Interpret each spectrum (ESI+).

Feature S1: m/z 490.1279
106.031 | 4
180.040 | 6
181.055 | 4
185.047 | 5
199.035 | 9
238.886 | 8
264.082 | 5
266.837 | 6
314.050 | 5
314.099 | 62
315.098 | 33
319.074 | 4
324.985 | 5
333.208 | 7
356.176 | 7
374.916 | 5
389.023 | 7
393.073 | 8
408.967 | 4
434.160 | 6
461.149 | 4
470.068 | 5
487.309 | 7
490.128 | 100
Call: Candidate ion formulas, none certain: C21H29KN3O4S2+, score 0.55. The first would be C21H29N3O4S2 as [M+K]+. Assuming C21H29KN3O4S2+: fragment formulas: 389.023 C17H18KO4S2+, 356.176 C20H26N3OS+, 333.208 C20H29O4+, 185.047 C9H10KN2+. Elutes at 127 s.

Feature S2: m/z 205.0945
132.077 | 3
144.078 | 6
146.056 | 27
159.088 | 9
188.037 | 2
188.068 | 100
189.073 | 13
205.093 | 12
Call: Mass differences fit NH3 to 188.068. Candidate ion formulas, none certain: C9H12F3N2+, score 0.28; C9H14N2NaO2+, score 0.20. Elutes at 79 s.

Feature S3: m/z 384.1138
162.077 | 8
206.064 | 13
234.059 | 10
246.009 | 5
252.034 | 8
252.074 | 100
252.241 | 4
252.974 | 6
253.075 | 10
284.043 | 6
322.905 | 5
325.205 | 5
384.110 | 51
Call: Fragment formulas: 252.074 C9H10N5O4+, 252.034 C8H6N5O5+, 246.009 C5H4N5O7+, 162.077 C7H8N5+. Likely S-N6-succinyladenosine, O=C(O)CC(Nc1ncnc2c1ncn2C1OC(CO)C(O)C1O)C(=O)O (C14H17N5O8, [M+H]+). (p = 0.87). Elutes at 72 s.
Chance of each structure for C14H17N5O8 [M+H]+: S-N6-succinyladenosine, O=C(O)CC(Nc1ncnc2c1ncn2C1OC(CO)C(O)C1O)C(=O)O 87%; none of these 13%

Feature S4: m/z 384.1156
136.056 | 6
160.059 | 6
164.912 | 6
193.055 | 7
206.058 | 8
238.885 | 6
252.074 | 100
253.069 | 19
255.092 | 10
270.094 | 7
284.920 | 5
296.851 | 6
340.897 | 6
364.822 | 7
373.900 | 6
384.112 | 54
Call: Mass differences fit C5H8O4 to 252.074. Assigned ions: 252.074 C9H10N5O4+, 193.055 C4H9N4O5+, 160.059 C6H10NO4+. Likely S-N6-succinyladenosine, O=C(O)CC(Nc1ncnc2c1ncn2C1OC(CO)C(O)C1O)C(=O)O (C14H17N5O8, [M+H]+). (p = 0.71). Elutes at 71 s.
Chance of each structure for C14H17N5O8 [M+H]+: S-N6-succinyladenosine, O=C(O)CC(Nc1ncnc2c1ncn2C1OC(CO)C(O)C1O)C(=O)O 71%; none of these 29%

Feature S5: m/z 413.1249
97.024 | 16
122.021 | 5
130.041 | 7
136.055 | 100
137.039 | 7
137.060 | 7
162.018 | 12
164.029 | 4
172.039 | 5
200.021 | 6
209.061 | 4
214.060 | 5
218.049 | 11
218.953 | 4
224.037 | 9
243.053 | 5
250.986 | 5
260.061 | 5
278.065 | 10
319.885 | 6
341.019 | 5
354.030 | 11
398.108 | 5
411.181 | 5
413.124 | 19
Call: C15H21N6O6S+; most likely C15H20N6O6S as [M+H]+. No structure assigned. Likely class: 5'-deoxyribonucleosides. This scan alone may not settle the call. (p = 0.90). Elutes at 46 s.
Chance of each structure for C15H20N6O6S [M+H]+: CC(=O)NC(CSCC1OC(n2cnc3c(N)ncnc32)C(O)C1O)C(=O)O (in silico) 19%; none of these 81%

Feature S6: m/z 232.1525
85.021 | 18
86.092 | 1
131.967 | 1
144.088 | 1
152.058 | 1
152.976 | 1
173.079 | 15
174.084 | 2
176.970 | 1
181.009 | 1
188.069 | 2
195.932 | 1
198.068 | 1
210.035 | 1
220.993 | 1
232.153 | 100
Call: Mass differences fit C3H9N to 173.079. Ion formula C11H22NO4+; adduct and structure open. Elutes at 56 s.

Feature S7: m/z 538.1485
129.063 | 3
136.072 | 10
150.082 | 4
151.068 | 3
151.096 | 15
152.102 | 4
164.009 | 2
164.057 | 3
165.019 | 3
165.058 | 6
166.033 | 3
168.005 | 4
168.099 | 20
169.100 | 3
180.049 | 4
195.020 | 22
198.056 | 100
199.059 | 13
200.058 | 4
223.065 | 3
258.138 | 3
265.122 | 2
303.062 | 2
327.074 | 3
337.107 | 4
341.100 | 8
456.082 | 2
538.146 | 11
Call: Main product ions: 168.099 C9H14NO2+, 165.058 C6H13O3S+, 151.096 C6H15O4+, 136.072 C3H10N3O3+. Tentative composition C23H28N3O10S+. (p = 0.58). Elutes at 131 s.

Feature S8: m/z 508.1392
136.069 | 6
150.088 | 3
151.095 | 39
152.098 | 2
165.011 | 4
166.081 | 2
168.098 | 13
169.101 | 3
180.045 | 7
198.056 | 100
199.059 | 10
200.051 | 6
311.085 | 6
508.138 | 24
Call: Fragment formulas: 168.098 C4H14N3O4+, 165.011 C7H5N2OS+, 151.095 C6H15O4+, 136.069 C3H10N3O3+. Tentative composition C22H26N3O9S+. (p = 0.54). Elutes at 125 s.
Chance of each structure for C22H25N3O9S [M+H]+: COc1c(C)cnc(CS(=O)c2nc3ccc(OC4OC(C(=O)O)C(O)C(O)C4O)cc3[nH]2)c1C (in silico) 14%; none of these 86%

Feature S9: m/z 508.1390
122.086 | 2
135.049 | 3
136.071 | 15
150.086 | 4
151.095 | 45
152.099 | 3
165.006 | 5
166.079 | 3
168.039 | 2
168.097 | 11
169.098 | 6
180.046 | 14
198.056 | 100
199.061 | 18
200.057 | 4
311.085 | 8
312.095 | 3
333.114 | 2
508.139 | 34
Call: Assigned ions: 180.046 C9H10NOS+, 151.095 C6H15O4+, 136.071 C3H10N3O3+. Tentative composition C22H26N3O9S+. (p = 0.54). Elutes at 127 s.
Chance of each structure for C22H25N3O9S [M+H]+: COc1c(C)cnc(CS(=O)c2nc3ccc(OC4OC(C(=O)O)C(O)C(O)C4O)cc3[nH]2)c1C (in silico) 14%; none of these 86%

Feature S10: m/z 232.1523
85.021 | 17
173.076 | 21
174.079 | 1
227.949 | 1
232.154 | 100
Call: Ion formula C11H22NO4+; adduct and structure open. This scan alone may not settle the call. Elutes at 57 s.

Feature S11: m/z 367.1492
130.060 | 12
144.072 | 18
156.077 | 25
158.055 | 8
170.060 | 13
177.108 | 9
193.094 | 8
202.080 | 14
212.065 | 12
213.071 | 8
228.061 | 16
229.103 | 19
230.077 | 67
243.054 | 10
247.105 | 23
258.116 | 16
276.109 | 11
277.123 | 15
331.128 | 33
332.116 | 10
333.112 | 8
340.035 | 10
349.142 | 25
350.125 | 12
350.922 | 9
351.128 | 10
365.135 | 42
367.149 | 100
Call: Mass differences fit 2 H2O to 331.128. Assigned ions: 331.128 C17H19N2O5+, 247.105 C13H15N2O3+. Likely Tryptophan 2-C-mannoside, NC(Cc1c(C2OC(CO)C(O)C(O)C2O)[nH]c2ccccc12)C(=O)O (C17H22N2O7, [M+H]+). (p = 0.79). Elutes at 36 s.
Chance of each structure for C17H22N2O7 [M+H]+: Tryptophan 2-C-mannoside, NC(Cc1c(C2OC(CO)C(O)C(O)C2O)[nH]c2ccccc12)C(=O)O 79%; none of these 21%

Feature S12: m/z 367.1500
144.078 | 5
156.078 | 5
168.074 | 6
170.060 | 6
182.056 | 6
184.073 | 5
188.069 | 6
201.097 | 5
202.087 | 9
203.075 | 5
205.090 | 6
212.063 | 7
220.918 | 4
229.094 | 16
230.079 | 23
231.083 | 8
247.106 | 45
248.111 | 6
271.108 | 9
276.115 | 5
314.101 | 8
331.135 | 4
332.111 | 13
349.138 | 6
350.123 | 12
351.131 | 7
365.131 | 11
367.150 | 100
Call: Mass differences fit NH3 to 350.123, H2O to 349.138, H2O + NH3 to 332.111. Main product ions: 332.111 C17H18NO6+, 247.106 C13H15N2O3+, 230.079 C13H12NO3+, 229.094 C13H13N2O2+. [M+H]+ of C17H22N2O7; a weak lead is Tryptophan 2-C-mannoside, NC(Cc1c(C2OC(CO)C(O)C(O)C2O)[nH]c2ccccc12)C(=O)O or something close to it. (p = 0.67). Elutes at 36 s.
Chance of each structure for C17H22N2O7 [M+H]+: Tryptophan 2-C-mannoside, NC(Cc1c(C2OC(CO)C(O)C(O)C2O)[nH]c2ccccc12)C(=O)O 40%; O=C(O)C1Cc2c([nH]c3ccccc23)C(C(O)C(O)C(O)C(O)CO)N1 9%; none of these 51%

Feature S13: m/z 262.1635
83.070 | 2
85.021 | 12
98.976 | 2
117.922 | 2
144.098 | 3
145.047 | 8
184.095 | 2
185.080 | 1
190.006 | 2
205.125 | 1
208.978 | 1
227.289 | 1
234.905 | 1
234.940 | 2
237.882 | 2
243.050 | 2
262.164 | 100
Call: Tentative composition C12H24NO5+. This scan alone may not settle the call. Elutes at 31 s.

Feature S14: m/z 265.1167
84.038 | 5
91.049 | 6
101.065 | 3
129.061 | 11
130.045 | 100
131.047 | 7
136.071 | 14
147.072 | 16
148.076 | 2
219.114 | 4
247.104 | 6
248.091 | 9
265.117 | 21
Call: Peaks explained: 248.091 C13H14NO4+, 247.104 C13H15N2O3+, 91.049 C2H7N2O2+. C13H16N2O4, seen as [M+H]+; assigned to Phenylacetylglutamine, NC(=O)CCC(NC(=O)Cc1ccccc1)C(=O)O. Much of the strong signal is not assigned to this ion. Elutes at 130 s.

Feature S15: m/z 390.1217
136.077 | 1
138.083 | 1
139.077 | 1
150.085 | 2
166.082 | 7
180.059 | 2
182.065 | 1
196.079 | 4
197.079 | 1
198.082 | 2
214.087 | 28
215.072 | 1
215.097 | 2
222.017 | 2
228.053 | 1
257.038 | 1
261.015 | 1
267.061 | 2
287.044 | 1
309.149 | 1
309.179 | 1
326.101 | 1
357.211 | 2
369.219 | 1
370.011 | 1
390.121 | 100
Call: Mass differences fit C6H8O6 to 214.087. C16H24NO8S+; most likely C16H24NO8S as [M]+. No structure assigned. This scan alone may not settle the call. (p = 0.73). Elutes at 122 s.
Chance of each structure for C16H24NO8S [M]+: COc1cc(C=CC(=O)OCC[N+](C)(C)C)cc(OC)c1OS(=O)(=O)O (in silico) 12%; none of these 88%

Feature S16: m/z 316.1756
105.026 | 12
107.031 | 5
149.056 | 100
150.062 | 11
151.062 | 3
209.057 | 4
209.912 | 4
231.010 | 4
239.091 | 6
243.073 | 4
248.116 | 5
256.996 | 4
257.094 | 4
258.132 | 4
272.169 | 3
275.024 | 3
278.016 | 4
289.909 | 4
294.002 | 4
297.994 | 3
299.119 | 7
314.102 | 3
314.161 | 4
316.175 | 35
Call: Tentative composition C15H26NO6+. This scan alone may not settle the call. Much of the strong signal is not assigned to this ion. Elutes at 126 s.

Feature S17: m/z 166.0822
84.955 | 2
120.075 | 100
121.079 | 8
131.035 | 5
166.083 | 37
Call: Mass differences fit CH2O2 to 120.075. Candidate ion formulas, none certain: C4H12N3O4+, score 0.83. The first would be C4H11N3O4 as [M+H]+. Elutes at 37 s.

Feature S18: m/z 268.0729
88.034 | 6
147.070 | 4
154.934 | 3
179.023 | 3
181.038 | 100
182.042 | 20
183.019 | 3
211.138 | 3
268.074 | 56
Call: Likely COc1ccc2nc(SCC(N)C(=O)O)[nH]c2c1 (C11H13N3O3S, [M+H]+). (p = 0.70). Elutes at 89 s.
Chance of each structure for C11H13N3O3S [M+H]+: COc1ccc2nc(SCC(N)C(=O)O)[nH]c2c1 70%; none of these 30%

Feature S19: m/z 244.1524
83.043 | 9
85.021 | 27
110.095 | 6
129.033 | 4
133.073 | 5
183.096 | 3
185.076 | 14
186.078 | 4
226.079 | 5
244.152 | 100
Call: Fragments: 129.033 C9H5O+, 110.095 C7H12N+. Ion formula C12H22NO4+; adduct and structure open. Elutes at 120 s.

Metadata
Organism or sample type: Homo sapiens
MS platform: maXis
Clinical group: healthy
Material: urine
Title: DrugMetabolism
